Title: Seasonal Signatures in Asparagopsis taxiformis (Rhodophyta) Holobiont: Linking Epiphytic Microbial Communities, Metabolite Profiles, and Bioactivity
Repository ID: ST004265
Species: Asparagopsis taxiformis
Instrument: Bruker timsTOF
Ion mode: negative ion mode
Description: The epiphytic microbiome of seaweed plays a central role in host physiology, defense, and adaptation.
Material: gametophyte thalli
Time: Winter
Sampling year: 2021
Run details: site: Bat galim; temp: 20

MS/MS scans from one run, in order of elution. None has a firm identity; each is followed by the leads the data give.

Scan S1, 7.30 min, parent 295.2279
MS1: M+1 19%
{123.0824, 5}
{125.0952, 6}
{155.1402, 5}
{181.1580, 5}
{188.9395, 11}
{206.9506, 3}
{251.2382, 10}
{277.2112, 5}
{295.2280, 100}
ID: Ion formula C18H31O3-; adduct and structure open. This scan alone may not settle the call.

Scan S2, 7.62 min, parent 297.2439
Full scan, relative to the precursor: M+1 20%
{189.9426, 18}
{279.2332, 19} = C18H31O2- loss of H2O
{297.2436, 100} = C18H33O3- (precursor)
ID: C18H33O3-; most likely C18H34O3 as [M-H]-. No structure assigned. Likely class: Fatty Acyls. This scan alone may not settle the call. Confidence 0.93.
Chance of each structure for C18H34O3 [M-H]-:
- 10-(3-hexyloxiran-2-yl)decanoic acid, CCCCCCC1OC1CCCCCCCCCC(=O)O, p=0.30
- not listed, p=0.70

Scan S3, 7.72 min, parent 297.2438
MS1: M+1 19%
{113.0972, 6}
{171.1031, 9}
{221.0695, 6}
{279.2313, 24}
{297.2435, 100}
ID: Ion formula C18H33O3-; adduct and structure open. This scan alone may not settle the call.

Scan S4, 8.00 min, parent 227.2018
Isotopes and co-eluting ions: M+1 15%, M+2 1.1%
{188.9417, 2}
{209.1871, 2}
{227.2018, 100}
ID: Ion formula C14H27O2-; adduct and structure open. This scan alone may not settle the call.

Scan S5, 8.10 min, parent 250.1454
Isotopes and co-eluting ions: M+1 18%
{188.9396, 12}
{235.1210, 12} = C13H17NO3-•
{250.1441, 100} = C14H20NO3- (precursor)
ID: Best ion formula, uncertain: C14H20NO3-. Confidence 0.83.

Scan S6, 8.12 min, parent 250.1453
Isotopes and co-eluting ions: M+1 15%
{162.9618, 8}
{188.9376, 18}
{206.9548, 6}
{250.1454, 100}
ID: Best ion formula, uncertain: C14H20NO3-. This scan alone may not settle the call.

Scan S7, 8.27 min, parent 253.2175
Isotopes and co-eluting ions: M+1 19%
{112.5622, 3}
{235.2070, 3} = C16H27O- loss of H2O
{253.2176, 100} = C16H29O2- (precursor)
ID: C16H29O2-; most likely C16H30O2 as [M-H]-. No structure assigned. Likely class: Fatty Acyls. This scan alone may not settle the call. Confidence 0.90.

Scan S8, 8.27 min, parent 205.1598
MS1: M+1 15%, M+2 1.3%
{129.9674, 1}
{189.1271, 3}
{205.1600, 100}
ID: Ion formula C14H21O-; adduct and structure open. This scan alone may not settle the call.

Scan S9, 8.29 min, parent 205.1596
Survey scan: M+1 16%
{189.1283, 5} = C13H17O- loss of CH4
{190.1342, 1}
{205.1600, 100} = C14H21O- (precursor)
ID: [M-H]- of C14H22O; best candidate, uncertain: 2,4-di-tert-Butylphenol, CC(C)(C)c1ccc(O)c(C(C)(C)C)c1. Likely class: Benzene and substituted derivatives. Confidence 0.54.
Chance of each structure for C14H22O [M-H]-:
- 2,4-di-tert-Butylphenol, CC(C)(C)c1ccc(O)c(C(C)(C)C)c1, p=0.54
- 2,6-Di-tert-butylphenol, CC(C)(C)c1cccc(C(C)(C)C)c1O, p=0.09
- 2,5-Di-tert-butylphenol, CC(C)(C)c1ccc(C(C)(C)C)c(O)c1, p=0.06
- not listed, p=0.31

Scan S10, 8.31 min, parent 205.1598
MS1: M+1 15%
{142.3376, 2}
{189.1285, 3} = C13H17O- loss of CH4
{205.1601, 100} = C14H21O- (precursor)
ID: C14H21O-; most likely C14H22O as [M-H]-. No structure assigned. Likely class: Benzene and substituted derivatives. This scan alone may not settle the call. Confidence 0.93.
Chance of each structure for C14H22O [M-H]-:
- 2,4-di-tert-Butylphenol, CC(C)(C)c1ccc(O)c(C(C)(C)C)c1, p=0.30
- 2,6-Di-tert-butylphenol, CC(C)(C)c1cccc(C(C)(C)C)c1O, p=0.17
- 2,5-Di-tert-butylphenol, CC(C)(C)c1ccc(C(C)(C)C)c(O)c1, p=0.15
- 3,5-Di-tert-butylphenol, CC(C)(C)c1cc(O)cc(C(C)(C)C)c1, p=0.07
- 3,4-ditert-butylphenol, CC(C)(C)c1ccc(O)cc1C(C)(C)C, p=0.03
- not listed, p=0.28

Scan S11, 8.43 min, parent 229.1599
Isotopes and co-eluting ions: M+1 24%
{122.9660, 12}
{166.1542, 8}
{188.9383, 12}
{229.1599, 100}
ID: Ion formula C16H21O-; adduct and structure open. This scan alone may not settle the call.

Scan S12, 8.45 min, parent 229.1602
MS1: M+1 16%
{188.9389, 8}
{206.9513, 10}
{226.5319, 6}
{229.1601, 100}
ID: Ion formula C16H21O-; adduct and structure open. This scan alone may not settle the call.

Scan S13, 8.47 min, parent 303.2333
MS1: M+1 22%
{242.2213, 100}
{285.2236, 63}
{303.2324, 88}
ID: Ion formula C20H31O2-; adduct and structure open. This scan alone may not settle the call.

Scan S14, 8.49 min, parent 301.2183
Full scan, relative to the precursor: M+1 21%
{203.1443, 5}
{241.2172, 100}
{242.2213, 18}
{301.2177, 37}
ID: C20H29O2-; most likely C20H30O2 as [M-H]-. No structure assigned.

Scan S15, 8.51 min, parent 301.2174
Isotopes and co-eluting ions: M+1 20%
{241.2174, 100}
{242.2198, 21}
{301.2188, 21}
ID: C20H29O2-; most likely C20H30O2 as [M-H]-. No structure assigned.

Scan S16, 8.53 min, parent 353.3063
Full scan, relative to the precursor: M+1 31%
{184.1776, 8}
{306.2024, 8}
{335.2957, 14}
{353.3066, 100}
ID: C22H41O3-; most likely C22H42O3 as [M-H]-. No structure assigned.

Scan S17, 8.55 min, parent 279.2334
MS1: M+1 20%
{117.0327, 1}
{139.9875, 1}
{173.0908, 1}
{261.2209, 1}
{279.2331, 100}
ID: C18H31O2-; most likely C18H32O2 as [M-H]-. No structure assigned.

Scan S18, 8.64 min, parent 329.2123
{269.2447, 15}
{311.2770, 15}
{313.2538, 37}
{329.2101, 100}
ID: Best ion formula, uncertain: C21H29O3-. The spectrum may be mixed.

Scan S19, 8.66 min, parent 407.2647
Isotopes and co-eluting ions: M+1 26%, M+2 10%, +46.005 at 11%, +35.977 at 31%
{389.2548, 100} = C20H37O7- loss of H2O
{390.2579, 18}
{391.2368, 8}
{391.2526, 6}
{407.2654, 36} = C20H39O8- (precursor)
ID: Best ion formula, uncertain: C20H39O8-. This scan alone may not settle the call. Confidence 0.79.

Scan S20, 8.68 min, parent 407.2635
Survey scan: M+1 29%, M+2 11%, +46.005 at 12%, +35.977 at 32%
{389.2539, 100} = C20H37O7- loss of H2O
{390.2598, 18}
{407.2644, 24} = C20H39O8- (precursor)
ID: Best ion formula, uncertain: C20H39O8-. This scan alone may not settle the call. Confidence 0.79.

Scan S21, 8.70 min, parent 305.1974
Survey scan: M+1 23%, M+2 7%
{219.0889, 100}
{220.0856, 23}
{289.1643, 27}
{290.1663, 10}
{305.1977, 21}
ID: Best ion formula, uncertain: C15H29O6-. This scan alone may not settle the call.

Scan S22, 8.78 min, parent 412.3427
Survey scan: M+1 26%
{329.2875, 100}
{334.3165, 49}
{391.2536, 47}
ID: Best ion formula, uncertain: C24H46NO4-. Another ion of the same compound would help confirm this.

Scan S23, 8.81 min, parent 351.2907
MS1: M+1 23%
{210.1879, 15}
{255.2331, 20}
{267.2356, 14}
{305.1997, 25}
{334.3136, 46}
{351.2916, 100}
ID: Best ion formula, uncertain: C22H39O3-. This scan alone may not settle the call.

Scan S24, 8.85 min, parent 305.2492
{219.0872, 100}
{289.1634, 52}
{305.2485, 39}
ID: Best ion formula, uncertain: C20H33O2-. This scan alone may not settle the call. Some main peaks are unassigned, so the spectrum may be mixed. The spectrum may be mixed.

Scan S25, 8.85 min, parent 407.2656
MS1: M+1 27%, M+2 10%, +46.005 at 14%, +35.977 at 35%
{389.2542, 100} = C20H37O7- loss of H2O
{390.2535, 25}
{407.2660, 31} = C20H39O8- (precursor)
ID: Best ion formula, uncertain: C20H39O8-. This scan alone may not settle the call. Confidence 0.79.

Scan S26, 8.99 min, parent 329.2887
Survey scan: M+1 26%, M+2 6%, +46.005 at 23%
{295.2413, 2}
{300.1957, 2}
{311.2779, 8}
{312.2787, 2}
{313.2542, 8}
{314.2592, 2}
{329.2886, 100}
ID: Best ion formula, uncertain: C20H41OS-. This scan alone may not settle the call.

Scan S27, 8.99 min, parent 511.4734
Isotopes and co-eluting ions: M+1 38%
{255.2335, 100} = C16H31O2-
{256.2372, 15}
ID: Ion formula C32H63O4-; adduct and structure open. Confidence 0.99.

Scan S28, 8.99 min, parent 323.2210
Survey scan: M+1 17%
{255.2341, 100} = C16H31O2- loss of CHNaO2
{256.2368, 30}
ID: C17H32NaO4-; most likely C16H32O2 as [M-H+HCOONa]-. No structure assigned. Another ion of the same compound would help confirm this. Confidence 0.77.

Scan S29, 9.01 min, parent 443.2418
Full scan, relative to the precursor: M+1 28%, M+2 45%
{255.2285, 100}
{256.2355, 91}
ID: Best ion formula, uncertain: C20H40ClO8-. Another ion of the same compound would help confirm this.

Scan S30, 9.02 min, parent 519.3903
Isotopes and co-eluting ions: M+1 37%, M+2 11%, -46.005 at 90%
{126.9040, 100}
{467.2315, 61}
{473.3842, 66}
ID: Best ion formula, uncertain: C28H55O8-. Some main peaks are unassigned, so the spectrum may be mixed.
